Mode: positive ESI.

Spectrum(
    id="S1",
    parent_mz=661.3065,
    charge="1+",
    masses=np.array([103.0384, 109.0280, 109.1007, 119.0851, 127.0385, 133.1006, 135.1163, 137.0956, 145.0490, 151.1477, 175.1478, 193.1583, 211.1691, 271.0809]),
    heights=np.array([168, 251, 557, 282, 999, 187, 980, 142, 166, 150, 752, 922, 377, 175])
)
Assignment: Ion C31H49O15+, likely [M+H]+ of C31H48O15; structure open. Confidence 0.81. Retention 562 s.
Peak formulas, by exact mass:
m/z 271.0809 C12H15O7+
m/z 211.1691 C13H23O2+
m/z 193.1583 C13H21O+
m/z 175.1478 C13H19+
m/z 151.1477 C11H19+
m/z 145.0490 C6H9O4+
m/z 137.0956 C9H13O+
m/z 135.1163 C10H15+
m/z 133.1006 C10H13+
m/z 127.0385 C6H7O3+
m/z 119.0851 C9H11+
m/z 109.1007 C8H13+
m/z 109.0280 C6H5O2+
m/z 103.0384 C4H7O3+

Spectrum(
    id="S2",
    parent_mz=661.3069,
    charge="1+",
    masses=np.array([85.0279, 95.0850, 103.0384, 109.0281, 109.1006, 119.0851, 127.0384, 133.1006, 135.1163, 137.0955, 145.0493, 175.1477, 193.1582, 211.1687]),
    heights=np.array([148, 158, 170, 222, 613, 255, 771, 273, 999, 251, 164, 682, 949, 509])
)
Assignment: Ion C31H49O15+, likely [M+H]+ of C31H48O15; structure open. Confidence 0.81. Retention 576 s.
Peak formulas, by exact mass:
m/z 211.1687 C13H23O2+
m/z 193.1582 C13H21O+
m/z 175.1477 C13H19+
m/z 145.0493 C6H9O4+
m/z 137.0955 C9H13O+
m/z 135.1163 C10H15+
m/z 133.1006 C10H13+
m/z 127.0384 C6H7O3+
m/z 119.0851 C9H11+
m/z 109.1006 C8H13+
m/z 109.0281 C6H5O2+
m/z 103.0384 C4H7O3+
m/z 95.0850 C7H11+
m/z 85.0279 C4H5O2+

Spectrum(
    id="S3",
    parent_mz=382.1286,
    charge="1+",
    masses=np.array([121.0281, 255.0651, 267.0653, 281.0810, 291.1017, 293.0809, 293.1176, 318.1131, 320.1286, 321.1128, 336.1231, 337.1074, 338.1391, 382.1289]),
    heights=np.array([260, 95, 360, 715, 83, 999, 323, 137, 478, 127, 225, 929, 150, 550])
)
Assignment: Ion formula C21H20NO6+; adduct and structure open. Retention 543 s.

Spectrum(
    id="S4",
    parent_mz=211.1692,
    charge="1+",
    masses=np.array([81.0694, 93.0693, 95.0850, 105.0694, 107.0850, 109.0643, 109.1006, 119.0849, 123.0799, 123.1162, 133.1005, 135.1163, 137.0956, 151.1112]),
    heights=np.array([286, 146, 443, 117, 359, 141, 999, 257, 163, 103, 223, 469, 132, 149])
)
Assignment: Ion C13H23O2+, likely [M+H]+ of C13H22O2; structure open. Confidence 0.81. Retention 552 s.
Peak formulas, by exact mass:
m/z 151.1112 C10H15O+ (C3H8O lost)
m/z 137.0956 C9H13O+ (C4H10O lost)
m/z 135.1163 C10H15+ (C3H8O2 lost)
m/z 133.1005 C10H13+ (C3H10O2 lost)
m/z 123.1162 C9H15+ (C4H8O2 lost)
m/z 123.0799 C8H11O+ (C5H12O lost)
m/z 109.1006 C8H13+ (C5H10O2 lost)
m/z 109.0643 C7H9O+ (C6H14O lost)
m/z 107.0850 C8H11+ (C5H12O2 lost)
m/z 105.0694 C8H9+ (C5H14O2 lost)
m/z 95.0850 C7H11+ (C6H12O2 lost)
m/z 93.0693 C7H9+ (C6H14O2 lost)
m/z 81.0694 C6H9+ (C7H14O2 lost)

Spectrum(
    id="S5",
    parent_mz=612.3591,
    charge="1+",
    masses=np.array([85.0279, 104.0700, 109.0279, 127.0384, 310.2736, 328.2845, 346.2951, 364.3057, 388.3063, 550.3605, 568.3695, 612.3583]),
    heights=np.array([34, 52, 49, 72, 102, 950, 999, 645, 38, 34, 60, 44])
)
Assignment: Ion C28H54NO13+, likely [M+H]+ of C28H53NO13; structure open. Retention 592 s.

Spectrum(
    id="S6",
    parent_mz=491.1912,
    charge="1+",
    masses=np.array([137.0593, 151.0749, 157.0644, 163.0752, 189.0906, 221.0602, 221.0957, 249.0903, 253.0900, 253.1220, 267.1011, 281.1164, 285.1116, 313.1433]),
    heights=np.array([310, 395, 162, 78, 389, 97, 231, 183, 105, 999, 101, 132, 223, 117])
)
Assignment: Tentative composition C25H31O10+. Confidence 0.78. Retention 572 s.
Peak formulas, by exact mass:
m/z 285.1116 C17H17O4+
m/z 281.1164 C18H17O3+
m/z 267.1011 C17H15O3+
m/z 253.1220 C17H17O2+
m/z 253.0900 C9H17O8+
m/z 249.0903 C17H13O2+
m/z 221.0957 C16H13O+
m/z 189.0906 C12H13O2+
m/z 163.0752 C10H11O2+
m/z 157.0644 C11H9O+
m/z 151.0749 C9H11O2+
m/z 137.0593 C8H9O2+

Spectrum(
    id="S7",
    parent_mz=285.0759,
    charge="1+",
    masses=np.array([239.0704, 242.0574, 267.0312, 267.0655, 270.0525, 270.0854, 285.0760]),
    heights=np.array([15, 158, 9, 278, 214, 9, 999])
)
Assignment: Ion formula C16H13O5+; adduct and structure open. Retention 555 s.

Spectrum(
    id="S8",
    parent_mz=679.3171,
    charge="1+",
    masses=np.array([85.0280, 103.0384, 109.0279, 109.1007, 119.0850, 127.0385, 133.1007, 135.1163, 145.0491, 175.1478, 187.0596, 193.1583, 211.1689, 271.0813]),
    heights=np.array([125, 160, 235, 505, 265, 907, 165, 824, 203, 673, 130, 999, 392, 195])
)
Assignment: Ion C31H51O16+, likely [M+H]+ of C31H50O16; structure open. Confidence 0.89. Retention 563 s.
Peak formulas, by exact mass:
m/z 211.1689 C13H23O2+
m/z 193.1583 C13H21O+
m/z 187.0596 C8H11O5+
m/z 175.1478 C13H19+
m/z 145.0491 C6H9O4+
m/z 135.1163 C10H15+
m/z 133.1007 C10H13+
m/z 127.0385 C6H7O3+
m/z 119.0850 C9H11+
m/z 109.1007 C8H13+
m/z 109.0279 C6H5O2+
m/z 103.0384 C4H7O3+
m/z 85.0280 C4H5O2+

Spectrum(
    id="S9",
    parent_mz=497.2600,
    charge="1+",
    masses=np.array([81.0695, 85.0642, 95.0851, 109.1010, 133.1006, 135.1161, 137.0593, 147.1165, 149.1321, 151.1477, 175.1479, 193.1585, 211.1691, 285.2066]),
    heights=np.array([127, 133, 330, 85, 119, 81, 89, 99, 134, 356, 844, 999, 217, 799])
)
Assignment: Ion C22H41O12+, likely [M+H]+ of C22H40O12; structure open. Confidence 0.88. Retention 566 s.
Peak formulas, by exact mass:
m/z 211.1691 C13H23O2+
m/z 193.1585 C13H21O+
m/z 175.1479 C13H19+
m/z 151.1477 C11H19+
m/z 149.1321 C11H17+
m/z 147.1165 C11H15+
m/z 137.0593 C8H9O2+
m/z 135.1161 C10H15+
m/z 133.1006 C10H13+
m/z 109.1010 C8H13+
m/z 95.0851 C7H11+
m/z 85.0642 C5H9O+
m/z 81.0695 C6H9+

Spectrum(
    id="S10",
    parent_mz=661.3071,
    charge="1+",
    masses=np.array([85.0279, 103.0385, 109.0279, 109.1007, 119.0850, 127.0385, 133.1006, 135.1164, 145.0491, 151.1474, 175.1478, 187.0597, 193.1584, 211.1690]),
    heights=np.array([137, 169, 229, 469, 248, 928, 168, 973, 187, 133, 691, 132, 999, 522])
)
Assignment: Ion C31H49O15+, likely [M+H]+ of C31H48O15; structure open. Confidence 0.81. Retention 579 s.
Peak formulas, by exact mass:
m/z 211.1690 C13H23O2+
m/z 193.1584 C13H21O+
m/z 187.0597 C8H11O5+
m/z 175.1478 C13H19+
m/z 151.1474 C11H19+
m/z 145.0491 C6H9O4+
m/z 135.1164 C10H15+
m/z 133.1006 C10H13+
m/z 127.0385 C6H7O3+
m/z 119.0850 C9H11+
m/z 109.1007 C8H13+
m/z 109.0279 C6H5O2+
m/z 103.0385 C4H7O3+
m/z 85.0279 C4H5O2+

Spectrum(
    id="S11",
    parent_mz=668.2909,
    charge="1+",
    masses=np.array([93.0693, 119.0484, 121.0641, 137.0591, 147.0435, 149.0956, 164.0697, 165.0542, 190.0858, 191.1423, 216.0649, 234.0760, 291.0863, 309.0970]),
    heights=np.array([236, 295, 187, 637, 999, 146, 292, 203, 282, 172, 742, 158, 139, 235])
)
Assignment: Ion C32H46NO14+, likely [M+H]+ of C32H45NO14; structure open. Confidence 0.81. Retention 584 s.
Peak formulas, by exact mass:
m/z 234.0760 C12H12NO4+
m/z 216.0649 C12H10NO3+
m/z 191.1423 C13H19O+
m/z 190.0858 C11H12NO2+
m/z 165.0542 C9H9O3+
m/z 164.0697 C9H10NO2+
m/z 149.0956 C10H13O+
m/z 147.0435 C9H7O2+
m/z 137.0591 C8H9O2+
m/z 121.0641 C8H9O+
m/z 119.0484 C8H7O+
m/z 93.0693 C7H9+

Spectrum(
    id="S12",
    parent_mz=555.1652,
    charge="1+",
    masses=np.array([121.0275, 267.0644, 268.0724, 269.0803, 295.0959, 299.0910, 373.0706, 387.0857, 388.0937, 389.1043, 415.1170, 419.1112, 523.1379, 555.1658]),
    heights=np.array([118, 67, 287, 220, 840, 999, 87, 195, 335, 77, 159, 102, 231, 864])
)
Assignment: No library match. No formula scored well. Mass differences fit CH4O to 523.1379. Small ions: 121.0275 C7H5O2+. Retention 599 s.

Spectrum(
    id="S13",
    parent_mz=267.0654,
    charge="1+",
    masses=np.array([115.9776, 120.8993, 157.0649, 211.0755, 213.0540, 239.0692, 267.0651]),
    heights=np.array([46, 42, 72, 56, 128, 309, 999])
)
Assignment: Ion C16H11O4+, likely [M+H]+ of C16H10O4; structure open. Confidence 0.71. Retention 562 s.
Peak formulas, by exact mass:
m/z 267.0651 C16H11O4+ (precursor)
m/z 239.0692 C15H11O3+ (CO lost)
m/z 213.0540 C13H9O3+ (C3H2O lost)
m/z 211.0755 C14H11O2+ (C2O2 lost)

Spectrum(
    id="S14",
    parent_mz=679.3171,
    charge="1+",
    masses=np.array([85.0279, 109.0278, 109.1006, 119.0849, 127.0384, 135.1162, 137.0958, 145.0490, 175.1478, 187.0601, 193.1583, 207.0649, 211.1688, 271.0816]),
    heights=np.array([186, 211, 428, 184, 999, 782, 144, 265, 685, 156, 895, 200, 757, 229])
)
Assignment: Ion C31H51O16+, likely [M+H]+ of C31H50O16; structure open. Confidence 0.88. Retention 581 s.
Peak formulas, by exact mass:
m/z 211.1688 C13H23O2+
m/z 207.0649 C11H11O4+
m/z 193.1583 C13H21O+
m/z 187.0601 C8H11O5+
m/z 175.1478 C13H19+
m/z 145.0490 C6H9O4+
m/z 137.0958 C9H13O+
m/z 135.1162 C10H15+
m/z 127.0384 C6H7O3+
m/z 119.0849 C9H11+
m/z 109.1006 C8H13+
m/z 109.0278 C6H5O2+
m/z 85.0279 C4H5O2+

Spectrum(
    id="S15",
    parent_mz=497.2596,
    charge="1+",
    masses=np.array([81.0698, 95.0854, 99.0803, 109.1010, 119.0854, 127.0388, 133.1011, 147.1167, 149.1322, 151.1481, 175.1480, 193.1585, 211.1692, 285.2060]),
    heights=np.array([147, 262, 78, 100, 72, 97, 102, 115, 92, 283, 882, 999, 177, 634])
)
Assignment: Ion C22H41O12+, likely [M+H]+ of C22H40O12; structure open. Confidence 0.88. Retention 562 s.
Peak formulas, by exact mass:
m/z 211.1692 C13H23O2+
m/z 193.1585 C13H21O+
m/z 175.1480 C13H19+
m/z 151.1481 C11H19+
m/z 149.1322 C11H17+
m/z 147.1167 C11H15+
m/z 133.1011 C10H13+
m/z 127.0388 C6H7O3+
m/z 119.0854 C9H11+
m/z 109.1010 C8H13+
m/z 99.0803 C6H11O+
m/z 95.0854 C7H11+
m/z 81.0698 C6H9+

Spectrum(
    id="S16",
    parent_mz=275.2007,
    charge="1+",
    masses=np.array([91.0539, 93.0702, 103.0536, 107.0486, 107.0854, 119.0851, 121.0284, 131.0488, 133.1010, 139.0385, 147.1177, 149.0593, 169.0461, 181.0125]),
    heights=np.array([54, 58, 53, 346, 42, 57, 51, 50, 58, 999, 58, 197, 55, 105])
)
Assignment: Tentative composition C18H27O2+. Some main peaks are unassigned, so the spectrum may be mixed. Retention 602 s.

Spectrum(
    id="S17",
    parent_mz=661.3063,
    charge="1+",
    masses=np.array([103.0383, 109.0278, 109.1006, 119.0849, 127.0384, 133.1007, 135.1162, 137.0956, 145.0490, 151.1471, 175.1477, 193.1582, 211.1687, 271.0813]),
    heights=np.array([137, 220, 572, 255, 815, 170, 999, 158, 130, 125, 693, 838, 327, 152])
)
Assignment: Ion C31H49O15+, likely [M+H]+ of C31H48O15; structure open. Confidence 0.81. Retention 572 s.
Peak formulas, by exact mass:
m/z 211.1687 C13H23O2+
m/z 193.1582 C13H21O+
m/z 175.1477 C13H19+
m/z 151.1471 C11H19+
m/z 145.0490 C6H9O4+
m/z 137.0956 C9H13O+
m/z 135.1162 C10H15+
m/z 133.1007 C10H13+
m/z 127.0384 C6H7O3+
m/z 119.0849 C9H11+
m/z 109.1006 C8H13+
m/z 109.0278 C6H5O2+
m/z 103.0383 C4H7O3+

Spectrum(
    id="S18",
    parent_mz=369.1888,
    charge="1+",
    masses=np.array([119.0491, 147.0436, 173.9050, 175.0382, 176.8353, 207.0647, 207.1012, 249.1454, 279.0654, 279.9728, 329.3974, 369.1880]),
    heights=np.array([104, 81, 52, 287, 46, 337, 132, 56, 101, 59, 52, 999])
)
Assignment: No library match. No formula scored well. Retention 597 s.

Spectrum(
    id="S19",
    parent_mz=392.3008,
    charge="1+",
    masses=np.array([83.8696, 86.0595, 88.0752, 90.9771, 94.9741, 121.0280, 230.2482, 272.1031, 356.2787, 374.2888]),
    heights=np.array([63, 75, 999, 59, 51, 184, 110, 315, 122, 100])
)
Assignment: Ion C20H42NO6+, likely [M+H]+ of C20H41NO6; structure open. Confidence 0.85. Retention 550 s.
Peak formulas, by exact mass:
m/z 374.2888 C20H40NO5+ (H2O lost)
m/z 356.2787 C20H38NO4+ (2 H2O lost)
m/z 121.0280 C7H5O2+
m/z 88.0752 C4H10NO+
m/z 86.0595 C4H8NO+

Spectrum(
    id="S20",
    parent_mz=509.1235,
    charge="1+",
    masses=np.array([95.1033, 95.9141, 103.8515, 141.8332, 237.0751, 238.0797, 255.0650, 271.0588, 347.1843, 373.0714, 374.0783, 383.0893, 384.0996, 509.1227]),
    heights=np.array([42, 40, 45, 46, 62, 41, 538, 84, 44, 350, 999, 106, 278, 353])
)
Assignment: Tentative composition C30H21O8+. Another ion of the same compound would help confirm this. Retention 595 s.

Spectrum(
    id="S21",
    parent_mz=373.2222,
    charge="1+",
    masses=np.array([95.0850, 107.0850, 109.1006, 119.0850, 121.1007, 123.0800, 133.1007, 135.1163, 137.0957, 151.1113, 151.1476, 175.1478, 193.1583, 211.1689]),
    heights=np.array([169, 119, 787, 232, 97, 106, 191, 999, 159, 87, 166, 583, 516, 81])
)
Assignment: Ion C19H33O7+, likely [M+H]+ of C19H32O7; structure open. Class: Fatty Acyls. Confidence 0.97. Retention 587 s.
Peak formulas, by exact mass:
m/z 211.1689 C13H23O2+ (C6H10O5 lost)
m/z 193.1583 C13H21O+ (C6H12O6 lost)
m/z 175.1478 C13H19+ (C6H14O7 lost)
m/z 151.1476 C11H19+
m/z 151.1113 C10H15O+
m/z 137.0957 C9H13O+
m/z 135.1163 C10H15+
m/z 133.1007 C10H13+
m/z 123.0800 C8H11O+
m/z 121.1007 C9H13+
m/z 119.0850 C9H11+
m/z 109.1006 C8H13+
m/z 107.0850 C8H11+
m/z 95.0850 C7H11+
Structure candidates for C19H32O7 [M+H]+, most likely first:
CC1=CC(=O)CC(C)(C)C1CCC(C)OC1OC(CO)C(O)C(O)C1O (0.12)
not listed (0.88)

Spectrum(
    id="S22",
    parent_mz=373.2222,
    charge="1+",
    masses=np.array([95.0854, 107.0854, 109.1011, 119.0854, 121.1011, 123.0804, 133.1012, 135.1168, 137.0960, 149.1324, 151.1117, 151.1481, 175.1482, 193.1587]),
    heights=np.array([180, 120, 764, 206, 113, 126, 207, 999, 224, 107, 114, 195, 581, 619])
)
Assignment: Ion C19H33O7+, likely [M+H]+ of C19H32O7; structure open. Confidence 0.97. Retention 546 s.
Peak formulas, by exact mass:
m/z 193.1587 C13H21O+ (C6H12O6 lost)
m/z 175.1482 C13H19+ (C6H14O7 lost)
m/z 151.1481 C11H19+
m/z 151.1117 C10H15O+
m/z 149.1324 C11H17+
m/z 137.0960 C9H13O+
m/z 135.1168 C10H15+
m/z 133.1012 C10H13+
m/z 123.0804 C8H11O+
m/z 121.1011 C9H13+
m/z 119.0854 C9H11+
m/z 109.1011 C8H13+
m/z 107.0854 C8H11+
m/z 95.0854 C7H11+
Structure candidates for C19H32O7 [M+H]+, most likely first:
CC1=CC(=O)CC(C)(C)C1CCC(C)OC1OC(CO)C(O)C(O)C1O (0.12)
not listed (0.88)

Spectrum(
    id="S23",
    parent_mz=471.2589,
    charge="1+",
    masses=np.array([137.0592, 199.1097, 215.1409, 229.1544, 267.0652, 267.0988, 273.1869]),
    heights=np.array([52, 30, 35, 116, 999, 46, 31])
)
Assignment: Ion formula C24H39O9+; adduct and structure open. This scan alone may not settle the call. Some main peaks are unassigned, so the spectrum may be mixed. Retention 545 s.

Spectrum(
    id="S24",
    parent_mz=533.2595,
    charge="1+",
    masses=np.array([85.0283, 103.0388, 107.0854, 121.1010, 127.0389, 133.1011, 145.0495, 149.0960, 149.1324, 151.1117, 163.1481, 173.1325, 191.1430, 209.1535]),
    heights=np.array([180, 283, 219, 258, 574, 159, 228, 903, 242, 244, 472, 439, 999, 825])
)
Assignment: Ion C25H41O12+, likely [M+H]+ of C25H40O12; structure open. Confidence 0.82. Retention 566 s.
Peak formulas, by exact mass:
m/z 209.1535 C13H21O2+
m/z 191.1430 C13H19O+
m/z 173.1325 C13H17+
m/z 163.1481 C12H19+
m/z 151.1117 C10H15O+
m/z 149.1324 C11H17+
m/z 149.0960 C10H13O+
m/z 145.0495 C6H9O4+
m/z 133.1011 C10H13+
m/z 127.0389 C6H7O3+
m/z 121.1010 C9H13+
m/z 107.0854 C8H11+
m/z 103.0388 C4H7O3+
m/z 85.0283 C4H5O2+

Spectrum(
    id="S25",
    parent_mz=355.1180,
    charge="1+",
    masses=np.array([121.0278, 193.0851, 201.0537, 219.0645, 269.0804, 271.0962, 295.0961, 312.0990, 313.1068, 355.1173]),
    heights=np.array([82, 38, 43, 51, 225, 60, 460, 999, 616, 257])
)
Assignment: Ion C20H19O6+, likely [M+H]+ of C20H18O6; structure open. Confidence 0.89. Retention 588 s.
Peak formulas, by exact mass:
m/z 355.1173 C20H19O6+ (precursor)
m/z 313.1068 C18H17O5+ (C2H2O lost)
m/z 312.0990 C18H16O5+•
m/z 295.0961 C18H15O4+ (C2H4O2 lost)
m/z 271.0962 C16H15O4+ (C4H4O2 lost)
m/z 269.0804 C16H13O4+ (C4H6O2 lost)
m/z 219.0645 C12H11O4+ (C8H8O2 lost)
m/z 201.0537 C12H9O3+ (C8H10O3 lost)
m/z 121.0278 C7H5O2+

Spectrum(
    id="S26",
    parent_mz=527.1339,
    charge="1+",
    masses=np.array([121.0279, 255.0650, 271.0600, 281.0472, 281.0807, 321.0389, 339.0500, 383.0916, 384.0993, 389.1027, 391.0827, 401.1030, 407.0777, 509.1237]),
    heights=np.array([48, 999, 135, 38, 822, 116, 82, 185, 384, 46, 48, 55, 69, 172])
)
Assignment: Ion C30H23O9+, likely [M+H]+ of C30H22O9; structure open. Confidence 0.72. Retention 594 s.
Peak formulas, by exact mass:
m/z 281.0807 C17H13O4+
m/z 271.0600 C15H11O5+
m/z 255.0650 C15H11O4+
m/z 121.0279 C7H5O2+

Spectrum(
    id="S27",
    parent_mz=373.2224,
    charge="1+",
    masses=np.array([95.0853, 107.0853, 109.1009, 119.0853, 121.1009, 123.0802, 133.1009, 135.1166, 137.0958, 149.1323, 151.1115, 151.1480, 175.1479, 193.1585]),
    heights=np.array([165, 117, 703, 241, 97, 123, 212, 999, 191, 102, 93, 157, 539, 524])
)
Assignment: Ion C19H33O7+, likely [M+H]+ of C19H32O7; structure open. Class: Fatty Acyls. Confidence 0.97. Retention 542 s.
Peak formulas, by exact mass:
m/z 193.1585 C13H21O+ (C6H12O6 lost)
m/z 175.1479 C13H19+ (C6H14O7 lost)
m/z 151.1480 C11H19+
m/z 151.1115 C10H15O+
m/z 149.1323 C11H17+
m/z 137.0958 C9H13O+
m/z 135.1166 C10H15+
m/z 133.1009 C10H13+
m/z 123.0802 C8H11O+
m/z 121.1009 C9H13+
m/z 119.0853 C9H11+
m/z 109.1009 C8H13+
m/z 107.0853 C8H11+
m/z 95.0853 C7H11+
Structure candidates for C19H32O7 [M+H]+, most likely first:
CC1=CC(=O)CC(C)(C)C1CCC(C)OC1OC(CO)C(O)C(O)C1O (0.12)
not listed (0.88)

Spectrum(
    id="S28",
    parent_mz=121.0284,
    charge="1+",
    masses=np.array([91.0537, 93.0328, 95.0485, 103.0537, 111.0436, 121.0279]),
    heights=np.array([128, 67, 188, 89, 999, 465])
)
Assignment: Ion formula C7H5O2+; adduct and structure open. Some main peaks are unassigned, so the spectrum may be mixed. Retention 595 s.

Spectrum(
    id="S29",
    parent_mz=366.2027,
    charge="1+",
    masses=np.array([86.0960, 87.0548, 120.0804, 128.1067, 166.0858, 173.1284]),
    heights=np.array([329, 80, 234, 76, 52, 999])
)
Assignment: Tentatively Ser-Leu-Phe, CC(C)CC(NC(=O)C(N)CO)C(=O)NC(Cc1ccccc1)C(=O)O or a related isomer (C18H27N3O5, [M+H]+). Confidence 0.53. Retention 551 s.
Peak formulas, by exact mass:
m/z 173.1284 C8H17N2O2+ (C10H11NO3 lost)
m/z 166.0858 C9H12NO2+
m/z 128.1067 C7H14NO+
m/z 120.0804 C8H10N+
m/z 87.0548 C3H7N2O+
m/z 86.0960 C5H12N+
Structure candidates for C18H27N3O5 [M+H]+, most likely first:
Ser-Leu-Phe, CC(C)CC(NC(=O)C(N)CO)C(=O)NC(Cc1ccccc1)C(=O)O (0.26)
Ser-Ile-Phe, CCC(C)C(NC(=O)C(N)CO)C(=O)NC(Cc1ccccc1)C(=O)O (0.07)
not listed (0.67)

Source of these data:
Organism: Sorghum bicolor
Instrument: Orbitrap Fusion
This injection: method: HSS T3 reversed-phase LC, positive ESI, Orbitrap Fusion; material: root; strain: accession PI56
Data set: Sorghum Root Metabolomics
Tags: Sorghum, root, plant
